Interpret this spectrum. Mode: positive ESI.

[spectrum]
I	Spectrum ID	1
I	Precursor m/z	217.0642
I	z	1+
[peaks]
• Peak: 217.0639 / 1000 "C8H13N2O3S+ (precursor)"
• Peak: 189.0691 / 504 "C7H13N2O2S+ loss of CO"
• Peak: 162.0583 / 230 "C6H12NO2S+ loss of C2HNO"
• Peak: 72.0807 / 92 "C4H10N+"
• Peak: 101.0056 / 54 "C4H5OS+"
• Peak: 112.0757 / 50 "C6H10NO+"
• Peak: 145.0428 / 49 "C5H9N2OS+ loss of C3H4O2"
• Peak: 131.0273 / 30 "C4H7N2OS+ loss of C4H6O2"
• Peak: 118.0320 / 28 "C4H8NOS+ loss of C4H5NO2"
• Peak: 103.0323 / 21 "C3H7N2S+"
• Peak: 103.0211 / 17
• Peak: 69.0335 / 14
• Peak: 84.0806 / 13
• Peak: 115.0323 / 12
• Peak: 144.0478 / 12
• Peak: 57.0337 / 11
Result: Best ion formula, uncertain: C8H13N2O3S+. (p = 0.67). RT = 64 s

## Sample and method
Organism: Mus musculus
Instrument: Q Exactive
Study design: Liver and fecal samples were collected from mice fed a low-protein diet or a balanced control diet across the lifespan. The study examines how protein undernutrition changes the fecal and liver metabolome.
Project: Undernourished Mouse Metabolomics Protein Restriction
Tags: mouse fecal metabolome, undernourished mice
